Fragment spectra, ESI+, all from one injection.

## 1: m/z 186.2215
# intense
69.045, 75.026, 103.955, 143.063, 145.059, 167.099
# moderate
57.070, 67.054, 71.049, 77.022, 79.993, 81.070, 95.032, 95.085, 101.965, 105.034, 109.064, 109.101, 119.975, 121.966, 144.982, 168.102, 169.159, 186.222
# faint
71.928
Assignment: Ion formula probably C12H28N+. A better scan would help confirm this. Much of the strong signal is not assigned to this ion. It comes off at 10.5 min.

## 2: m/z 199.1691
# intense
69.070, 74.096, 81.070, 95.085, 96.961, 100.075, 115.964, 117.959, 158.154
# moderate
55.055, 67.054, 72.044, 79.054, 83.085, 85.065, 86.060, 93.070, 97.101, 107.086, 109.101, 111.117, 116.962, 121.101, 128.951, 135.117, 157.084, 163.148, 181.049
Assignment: C12H23O2+; most likely C12H22O2 as [M+H]+. No structure assigned. It comes off at 10.5 min.

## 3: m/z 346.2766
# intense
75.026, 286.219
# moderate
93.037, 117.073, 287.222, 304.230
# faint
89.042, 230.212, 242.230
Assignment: Losses from the precursor: C3H6 to 304.230. Tentative formulas, best first: C19H40NO2S+ (82% of fragment height). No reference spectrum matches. It comes off at 10.6 min.

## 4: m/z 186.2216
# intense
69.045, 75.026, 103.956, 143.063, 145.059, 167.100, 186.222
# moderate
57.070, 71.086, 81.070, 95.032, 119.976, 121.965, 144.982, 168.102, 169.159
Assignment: Composition C12H28N+; not identified further. A better scan would help confirm this. Much of the strong signal is not assigned to this ion. It comes off at 10.7 min.

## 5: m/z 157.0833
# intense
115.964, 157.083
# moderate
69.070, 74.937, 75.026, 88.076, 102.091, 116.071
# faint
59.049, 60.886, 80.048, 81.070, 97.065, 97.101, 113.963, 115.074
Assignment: Fragments with one fitting formula: 116.071 C5H10NO2+, 88.076 C4H10NO+, 59.049 C3H7O+. No confident formula. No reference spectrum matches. It comes off at 10.5 min.

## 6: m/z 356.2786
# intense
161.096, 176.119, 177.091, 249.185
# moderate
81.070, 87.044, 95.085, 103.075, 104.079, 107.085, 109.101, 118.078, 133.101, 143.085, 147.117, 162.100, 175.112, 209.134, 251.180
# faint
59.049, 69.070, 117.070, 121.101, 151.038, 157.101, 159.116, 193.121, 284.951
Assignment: [M+NH4]+ of C20H34O4; best candidate, uncertain: 1,4-bis(2-tert-butylperoxypropan-2-yl)benzene, CC(C)(C)OOC(C)(C)c1ccc(C(C)(C)OOC(C)(C)C)cc1. Confidence 0.53. It comes off at 10.5 min.
Annotated peaks: 193.121 C12H17O2+ loss of C8H21NO2 | 177.091 C11H13O2+ loss of C9H25NO2 | 176.119 C12H16O+• | 175.112 C12H15O+ loss of C8H23NO3 | 161.096 C11H13O+ loss of C9H25NO3 | 159.116 C12H15+ loss of C8H23NO4 | 157.101 C12H13+ loss of C8H25NO4 | 151.038 C8H7O3+ | 147.117 C11H15+ | 143.085 C11H11+ | 133.101 C10H13+ | 121.101 C9H13+ | 118.078 C9H10+• | 117.070 C9H9+ | 109.101 C8H13+ | 107.085 C8H11+ | 103.075 C5H11O2+ | 95.085 C7H11+ | 87.044 C4H7O2+ | 81.070 C6H9+ | 69.070 C5H9+ | 59.049 C3H7O+
Ranked candidates for C20H34O4 [M+NH4]+: 1,4-bis(2-tert-butylperoxypropan-2-yl)benzene, CC(C)(C)OOC(C)(C)c1ccc(C(C)(C)OOC(C)(C)C)cc1 53% | other 47%

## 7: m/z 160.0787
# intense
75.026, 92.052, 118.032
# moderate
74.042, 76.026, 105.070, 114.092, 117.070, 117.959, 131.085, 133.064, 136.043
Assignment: Ion formula probably C7H14NOS+. Confidence 0.57. It comes off at 10.6 min.
Annotated peaks: 118.032 C4H8NOS+ loss of C3H6 | 114.092 C6H12NO+ loss of CH2S | 92.052 C3H10NS+ loss of C4H4O | 75.026 C3H7S+ loss of C4H7NO

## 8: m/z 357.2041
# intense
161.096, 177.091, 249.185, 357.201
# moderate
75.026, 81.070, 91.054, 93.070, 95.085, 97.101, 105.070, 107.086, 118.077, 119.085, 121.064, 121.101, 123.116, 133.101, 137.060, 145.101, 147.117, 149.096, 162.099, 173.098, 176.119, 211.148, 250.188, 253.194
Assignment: C20H30NaO4+; most likely C20H30O4 as [M+Na]+. No structure assigned. Confidence 0.78. It comes off at 10.5 min.
Annotated peaks: 357.201 C20H30NaO4+ (precursor) | 253.194 C19H25+ loss of CH5NaO4 | 249.185 C16H25O2+ loss of C4H5NaO2 | 211.148 C16H19+ loss of C4H11NaO4 | 177.091 C11H13O2+ loss of C9H17NaO2 | 176.119 C12H16O+• | 161.096 C11H13O+ loss of C9H17NaO3 | 149.096 C10H13O+ | 147.117 C11H15+ | 145.101 C11H13+ | 137.060 C8H9O2+ | 133.101 C10H13+ | 123.116 C9H15+ | 121.101 C9H13+ | 121.064 C8H9O+ | 119.085 C9H11+ | 107.086 C8H11+ | 105.070 C8H9+ | 97.101 C7H13+ | 95.085 C7H11+ | 93.070 C7H9+ | 91.054 C7H7+ | 81.070 C6H9+

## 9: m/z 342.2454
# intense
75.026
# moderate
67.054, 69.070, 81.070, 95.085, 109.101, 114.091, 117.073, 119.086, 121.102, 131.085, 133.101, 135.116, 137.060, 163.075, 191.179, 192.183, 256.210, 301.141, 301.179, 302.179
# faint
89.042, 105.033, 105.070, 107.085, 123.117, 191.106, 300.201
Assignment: Ion formula probably C19H36NO2S+. A better scan would help confirm this. Confidence 0.70. It comes off at 10.6 min.
Annotated peaks: 256.210 C15H30NS+ loss of C4H6O2 | 191.179 C14H23+ loss of C5H13NO2S | 163.075 C10H11O2+ loss of C9H25NS | 137.060 C8H9O2+ | 135.116 C10H15+ | 133.101 C10H13+ | 131.085 C10H11+ | 123.117 C9H15+ | 121.102 C9H13+ | 119.086 C9H11+ | 117.073 C6H13S+ | 114.091 C6H12NO+ | 109.101 C8H13+ | 107.085 C8H11+ | 105.070 C8H9+ | 105.033 C7H5O+ | 95.085 C7H11+ | 89.042 C4H9S+ | 81.070 C6H9+ | 75.026 C3H7S+ | 69.070 C5H9+ | 67.054 C5H7+

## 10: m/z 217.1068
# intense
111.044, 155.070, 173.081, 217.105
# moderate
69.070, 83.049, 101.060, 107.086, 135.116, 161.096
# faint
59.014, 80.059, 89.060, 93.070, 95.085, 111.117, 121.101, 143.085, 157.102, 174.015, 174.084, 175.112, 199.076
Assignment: Tentative formulas, best first: C10H17O5+ (78% of fragment height). Top candidate: [M+H]+ of C10H16O5. If C10H17O5+: fragment formulas: 173.081 C8H13O4+, 155.070 C8H11O3+, 111.117 C8H15+, 111.044 C6H7O2+, 107.086 C8H11+, 101.060 C5H9O2+, 83.049 C5H7O+, 69.070 C5H9+. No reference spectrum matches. It comes off at 10.5 min.

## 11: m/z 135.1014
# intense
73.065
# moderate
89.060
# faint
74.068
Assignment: [M+H]+ of C6H14O3, probably 2-(2-Ethoxyethoxy)ethanol, CCOCCOCCO. Likely class: Organooxygen compounds. Confidence 0.80. It comes off at 10.6 min.
Annotated peaks: 89.060 C4H9O2+ loss of C2H6O | 73.065 C4H9O+ loss of C2H6O2
Ranked candidates for C6H14O3 [M+H]+: 2-(2-Ethoxyethoxy)ethanol, CCOCCOCCO 80% | other 20%

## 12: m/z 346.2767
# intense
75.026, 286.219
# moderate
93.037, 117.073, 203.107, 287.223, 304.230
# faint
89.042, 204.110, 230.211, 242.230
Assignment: Losses from the precursor: C3H6 to 304.230. Tentative formulas, best first: C19H40NO2S+ (67% of fragment height). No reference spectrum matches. It comes off at 10.5 min.

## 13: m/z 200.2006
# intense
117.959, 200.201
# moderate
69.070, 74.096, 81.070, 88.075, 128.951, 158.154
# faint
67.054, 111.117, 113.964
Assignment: C12H26NO+; most likely C12H25NO as [M+H]+. No structure assigned. Confidence 0.85. It comes off at 10.7 min.
Annotated peaks: 200.201 C12H26NO+ (precursor) | 158.154 C9H20NO+ loss of C3H6 | 111.117 C8H15+ loss of C4H11NO | 88.075 C4H10NO+ loss of C8H16 | 81.070 C6H9+ loss of C6H17NO | 74.096 C4H12N+ loss of C8H14O | 69.070 C5H9+ loss of C7H17NO | 67.054 C5H7+ loss of C7H19NO
Ranked candidates for C12H25NO [M+H]+: N,N-diethyloctanamide, CCCCCCCC(=O)N(CC)CC 16% | other 84%

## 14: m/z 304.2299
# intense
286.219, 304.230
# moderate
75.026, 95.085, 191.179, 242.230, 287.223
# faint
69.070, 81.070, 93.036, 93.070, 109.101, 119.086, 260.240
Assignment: Losses from the precursor: H2O to 286.219. Tentative formulas, best first: C16H34NO2S+ (85% of fragment height). Top candidate: [M+H]+ of C16H33NO2S. If C16H34NO2S+: fragment formulas: 286.219 C16H32NOS+, 191.179 C14H23+, 95.085 C7H11+, 75.026 C3H7S+, 69.070 C5H9+. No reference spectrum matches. It comes off at 10.6 min.

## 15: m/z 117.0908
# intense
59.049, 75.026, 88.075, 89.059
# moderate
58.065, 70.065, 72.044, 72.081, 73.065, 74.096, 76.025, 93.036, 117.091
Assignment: Composition C6H13O2+; not identified further. Another ion of the same compound would help confirm this. It comes off at 10.5 min.

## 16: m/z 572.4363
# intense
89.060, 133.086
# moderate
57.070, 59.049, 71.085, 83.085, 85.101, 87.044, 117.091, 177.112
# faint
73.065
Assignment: Tentatively CCCCCCCCCCOCCOCCOCCOCCOCCOCCOCCOCCOCCO or a related isomer (C28H58O10, [M+NH4]+). Confidence 0.53. It comes off at 10.5 min.
Annotated peaks: 177.112 C8H17O4+ | 133.086 C6H13O3+ | 117.091 C6H13O2+ | 89.060 C4H9O2+ | 87.044 C4H7O2+ | 85.101 C6H13+ | 83.085 C6H11+ | 73.065 C4H9O+ | 71.085 C5H11+ | 59.049 C3H7O+ | 57.070 C4H9+
Ranked candidates for C28H58O10 [M+NH4]+: CCCCCCCCCCOCCOCCOCCOCCOCCOCCOCCOCCOCCO 53% | CC(C)CCCCCCCOCCOCCOCCOCCOCCOCCOCCOCCOCCO 4% | other 43%

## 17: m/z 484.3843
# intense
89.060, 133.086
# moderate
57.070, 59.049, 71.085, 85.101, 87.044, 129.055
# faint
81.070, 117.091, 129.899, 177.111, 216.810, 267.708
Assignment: Tentatively CCCCCCCCCCOCCOCCOCCOCCOCCOCCOCCO or a related isomer (C24H50O8, [M+NH4]+). Likely class: Organooxygen compounds. Confidence 0.67. It comes off at 10.6 min.
Annotated peaks: 177.111 C8H17O4+ | 133.086 C6H13O3+ | 129.055 C6H9O3+ | 89.060 C4H9O2+ | 87.044 C4H7O2+ | 85.101 C6H13+ | 71.085 C5H11+ | 59.049 C3H7O+ | 57.070 C4H9+
Ranked candidates for C24H50O8 [M+NH4]+: CCCCCCCCCCOCCOCCOCCOCCOCCOCCOCCO 67% | other 33%

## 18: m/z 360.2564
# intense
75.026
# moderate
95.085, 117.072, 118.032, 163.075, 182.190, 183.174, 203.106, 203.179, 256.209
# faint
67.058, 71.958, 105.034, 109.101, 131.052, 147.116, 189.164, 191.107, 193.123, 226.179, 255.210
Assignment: Ion formula probably C19H38NO3S+. Another ion of the same compound would help confirm this. Confidence 0.74. It comes off at 10.5 min.
Annotated peaks: 256.209 C15H30NS+ loss of C4H8O3 | 255.210 C19H27+ loss of H11NO3S | 193.123 C12H17O2+ loss of C7H21NOS | 191.107 C12H15O2+ loss of C7H23NOS | 183.174 C12H23O+ loss of C7H15NO2S | 182.190 C12H24N+ loss of C7H14O3S | 163.075 C10H11O2+ loss of C9H27NOS | 147.116 C11H15+ | 118.032 C4H8NOS+ | 117.072 C6H13S+ | 109.101 C8H13+ | 105.034 C7H5O+ | 95.085 C7H11+ | 75.026 C3H7S+

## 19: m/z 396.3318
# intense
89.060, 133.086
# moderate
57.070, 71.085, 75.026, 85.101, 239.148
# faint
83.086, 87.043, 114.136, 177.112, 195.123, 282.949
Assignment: Tentatively 2-[2-[2-[2-(2-decoxyethoxy)ethoxy]ethoxy]ethoxy]ethanol, CCCCCCCCCCOCCOCCOCCOCCOCCO or a related isomer (C20H42O6, [M+NH4]+). Likely class: Organooxygen compounds. Confidence 0.51. It comes off at 10.6 min.
Annotated peaks: 239.148 C10H23O6+ loss of C10H23N | 195.123 C8H19O5+ | 133.086 C6H13O3+ | 89.060 C4H9O2+ | 85.101 C6H13+ | 71.085 C5H11+ | 57.070 C4H9+
Ranked candidates for C20H42O6 [M+NH4]+: 2-[2-[2-[2-(2-decoxyethoxy)ethoxy]ethoxy]ethoxy]ethanol, CCCCCCCCCCOCCOCCOCCOCCOCCO 51% | CCCCC(C)CCCCOCCOCCOCCOCCOCCO 6% | CCCCCCC(C)CCOCCOCCOCCOCCOCCO 5% | CC(C)CCCCCCCOCCOCCOCCOCCOCCO 4% | CCCCCC(C)CCCOCCOCCOCCOCCOCCO 4% | other 30%

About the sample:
Listed for the study as a whole: Aspergillaceae sp., Meruliaceae sp.
MS platform: Q Exactive Plus
Run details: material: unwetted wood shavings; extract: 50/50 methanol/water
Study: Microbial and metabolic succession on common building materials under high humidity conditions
Tags: metabolomics, built environment, wood
